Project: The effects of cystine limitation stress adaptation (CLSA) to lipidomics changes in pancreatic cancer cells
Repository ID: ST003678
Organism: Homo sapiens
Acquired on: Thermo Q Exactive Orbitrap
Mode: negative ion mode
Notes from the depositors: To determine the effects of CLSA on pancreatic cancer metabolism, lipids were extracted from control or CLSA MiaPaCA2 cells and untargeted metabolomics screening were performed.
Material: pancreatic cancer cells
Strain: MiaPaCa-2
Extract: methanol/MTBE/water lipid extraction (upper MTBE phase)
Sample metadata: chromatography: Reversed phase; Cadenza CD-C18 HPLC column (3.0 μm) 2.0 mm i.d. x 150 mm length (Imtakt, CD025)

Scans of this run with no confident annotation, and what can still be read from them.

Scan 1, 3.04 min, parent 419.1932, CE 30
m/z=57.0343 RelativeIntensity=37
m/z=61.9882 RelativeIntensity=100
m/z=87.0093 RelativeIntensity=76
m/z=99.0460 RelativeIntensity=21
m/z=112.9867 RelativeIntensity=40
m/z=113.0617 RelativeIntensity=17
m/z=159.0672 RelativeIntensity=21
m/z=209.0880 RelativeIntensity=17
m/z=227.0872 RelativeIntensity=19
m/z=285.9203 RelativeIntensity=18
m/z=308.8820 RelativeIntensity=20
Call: Reads as magnesium adduct ion (MgC18H34NO6Cl-). (p = 0.55)

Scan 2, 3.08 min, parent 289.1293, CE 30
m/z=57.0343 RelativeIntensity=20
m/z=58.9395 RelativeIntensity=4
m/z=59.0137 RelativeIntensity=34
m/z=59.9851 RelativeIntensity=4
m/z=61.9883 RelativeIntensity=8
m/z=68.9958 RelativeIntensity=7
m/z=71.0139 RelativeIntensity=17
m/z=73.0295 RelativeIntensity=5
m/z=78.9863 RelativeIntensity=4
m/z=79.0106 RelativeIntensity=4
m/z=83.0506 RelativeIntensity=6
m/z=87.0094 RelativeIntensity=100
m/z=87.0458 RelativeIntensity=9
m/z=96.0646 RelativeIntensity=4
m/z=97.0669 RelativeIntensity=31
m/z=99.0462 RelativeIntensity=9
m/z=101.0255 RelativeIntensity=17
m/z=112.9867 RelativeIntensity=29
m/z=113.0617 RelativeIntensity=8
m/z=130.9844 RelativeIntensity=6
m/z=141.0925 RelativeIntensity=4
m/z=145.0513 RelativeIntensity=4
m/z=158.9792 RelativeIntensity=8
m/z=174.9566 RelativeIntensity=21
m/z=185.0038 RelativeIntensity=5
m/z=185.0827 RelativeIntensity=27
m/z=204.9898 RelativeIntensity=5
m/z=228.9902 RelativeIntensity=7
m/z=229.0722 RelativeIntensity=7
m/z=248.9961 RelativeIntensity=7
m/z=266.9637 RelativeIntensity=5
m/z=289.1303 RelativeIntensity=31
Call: Fragments: 87.0094 C3H3O3-, 59.0137 C2H3O2-. Tentative composition C13H21O7-. (p = 0.72)

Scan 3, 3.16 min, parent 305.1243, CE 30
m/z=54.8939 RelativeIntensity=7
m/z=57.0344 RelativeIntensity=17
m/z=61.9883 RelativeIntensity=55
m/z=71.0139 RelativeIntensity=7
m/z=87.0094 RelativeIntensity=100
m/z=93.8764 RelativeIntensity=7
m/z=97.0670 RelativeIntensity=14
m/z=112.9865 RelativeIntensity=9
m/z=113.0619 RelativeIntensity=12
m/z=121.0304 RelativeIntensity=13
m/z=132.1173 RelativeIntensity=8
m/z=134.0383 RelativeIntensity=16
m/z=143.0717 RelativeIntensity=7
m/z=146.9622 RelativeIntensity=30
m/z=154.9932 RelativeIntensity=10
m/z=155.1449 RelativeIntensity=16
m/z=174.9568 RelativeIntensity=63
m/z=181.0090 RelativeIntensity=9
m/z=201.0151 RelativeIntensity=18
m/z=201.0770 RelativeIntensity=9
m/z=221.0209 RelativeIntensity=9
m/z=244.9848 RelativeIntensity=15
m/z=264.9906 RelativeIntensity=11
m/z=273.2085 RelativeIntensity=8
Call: Fragments with one fitting formula: 143.0717 C7H11O3-, 87.0094 C3H3O3-, 57.0344 C3H5O-. The spectrum may be mixed.

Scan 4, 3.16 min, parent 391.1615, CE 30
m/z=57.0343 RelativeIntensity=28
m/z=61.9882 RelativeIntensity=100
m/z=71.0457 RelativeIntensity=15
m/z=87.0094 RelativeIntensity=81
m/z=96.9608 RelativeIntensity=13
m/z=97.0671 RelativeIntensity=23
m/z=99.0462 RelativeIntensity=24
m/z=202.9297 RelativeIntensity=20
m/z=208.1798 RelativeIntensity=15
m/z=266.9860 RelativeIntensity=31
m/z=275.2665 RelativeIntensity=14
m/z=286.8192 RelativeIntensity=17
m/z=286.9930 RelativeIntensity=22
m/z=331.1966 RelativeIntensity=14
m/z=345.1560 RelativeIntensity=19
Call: Losses from the precursor: CH2O2 to 345.1560. Fragments with one fitting formula: 87.0094 C3H3O3-, 57.0343 C3H5O-.

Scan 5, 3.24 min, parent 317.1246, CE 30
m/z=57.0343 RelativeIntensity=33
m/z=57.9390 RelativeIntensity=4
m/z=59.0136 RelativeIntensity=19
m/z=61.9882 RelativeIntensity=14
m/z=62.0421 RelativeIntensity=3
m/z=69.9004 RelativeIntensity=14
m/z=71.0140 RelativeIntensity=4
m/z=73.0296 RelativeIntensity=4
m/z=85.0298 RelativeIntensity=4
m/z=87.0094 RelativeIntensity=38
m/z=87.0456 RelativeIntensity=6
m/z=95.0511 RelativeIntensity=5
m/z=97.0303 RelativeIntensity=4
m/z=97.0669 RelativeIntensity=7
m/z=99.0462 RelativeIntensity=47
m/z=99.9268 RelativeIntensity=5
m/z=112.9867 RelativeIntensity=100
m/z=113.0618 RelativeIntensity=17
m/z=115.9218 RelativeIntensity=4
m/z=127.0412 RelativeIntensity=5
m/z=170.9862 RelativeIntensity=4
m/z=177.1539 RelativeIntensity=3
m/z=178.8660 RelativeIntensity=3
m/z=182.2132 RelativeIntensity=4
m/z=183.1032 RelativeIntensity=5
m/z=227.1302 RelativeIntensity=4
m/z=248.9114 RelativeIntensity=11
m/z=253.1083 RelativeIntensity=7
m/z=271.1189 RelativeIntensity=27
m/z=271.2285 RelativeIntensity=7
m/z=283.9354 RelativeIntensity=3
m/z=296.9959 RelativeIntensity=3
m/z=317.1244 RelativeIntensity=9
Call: Losses from the precursor: CH2O2 to 271.1189. Tentative composition C14H21O8-. This ion alone may not settle the call. (p = 0.61)

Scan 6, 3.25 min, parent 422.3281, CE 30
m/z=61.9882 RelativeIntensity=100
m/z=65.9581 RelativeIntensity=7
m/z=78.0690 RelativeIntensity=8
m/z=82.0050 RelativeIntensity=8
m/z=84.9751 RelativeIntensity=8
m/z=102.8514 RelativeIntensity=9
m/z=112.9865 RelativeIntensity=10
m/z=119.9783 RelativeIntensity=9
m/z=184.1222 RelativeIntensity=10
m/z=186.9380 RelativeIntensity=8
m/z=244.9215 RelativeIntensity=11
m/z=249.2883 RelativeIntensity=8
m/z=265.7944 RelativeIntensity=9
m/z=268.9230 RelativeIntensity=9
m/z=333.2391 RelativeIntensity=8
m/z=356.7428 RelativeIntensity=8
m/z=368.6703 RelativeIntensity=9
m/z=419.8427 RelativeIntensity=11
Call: Candidate ion formulas, none certain: C25H44NO4- (17% of fragment height).

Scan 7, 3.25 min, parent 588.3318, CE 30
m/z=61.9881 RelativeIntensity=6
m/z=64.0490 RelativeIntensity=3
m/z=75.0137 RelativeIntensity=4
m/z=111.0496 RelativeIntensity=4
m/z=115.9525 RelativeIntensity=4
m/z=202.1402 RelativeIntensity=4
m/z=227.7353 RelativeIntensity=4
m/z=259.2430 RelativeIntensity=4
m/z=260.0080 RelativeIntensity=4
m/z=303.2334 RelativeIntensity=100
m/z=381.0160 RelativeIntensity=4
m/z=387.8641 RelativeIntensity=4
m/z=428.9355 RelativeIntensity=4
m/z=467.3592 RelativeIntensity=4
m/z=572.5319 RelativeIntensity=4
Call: C29H51NO9P-; most likely C28H50NO7P as [M+HCOO]-. No structure assigned. Likely class: Glycerophospholipids. A better scan would help confirm this. (p = 0.91)

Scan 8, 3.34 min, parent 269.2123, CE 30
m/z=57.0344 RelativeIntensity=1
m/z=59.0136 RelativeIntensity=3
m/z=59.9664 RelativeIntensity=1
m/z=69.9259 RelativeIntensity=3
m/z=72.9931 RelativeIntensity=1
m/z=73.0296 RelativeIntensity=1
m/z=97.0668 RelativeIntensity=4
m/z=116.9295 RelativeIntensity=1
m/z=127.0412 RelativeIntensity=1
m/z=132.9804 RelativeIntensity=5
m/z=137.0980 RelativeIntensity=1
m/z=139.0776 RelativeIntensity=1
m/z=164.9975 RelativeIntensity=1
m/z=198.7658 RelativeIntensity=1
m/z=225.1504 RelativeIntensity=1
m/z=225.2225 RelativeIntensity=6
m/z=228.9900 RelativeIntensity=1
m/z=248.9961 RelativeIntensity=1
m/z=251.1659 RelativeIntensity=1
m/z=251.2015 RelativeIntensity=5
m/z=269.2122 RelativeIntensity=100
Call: Losses from the precursor: H2O to 251.2015, CO2 to 225.2225. Tentative composition C16H29O3-. (p = 0.82)
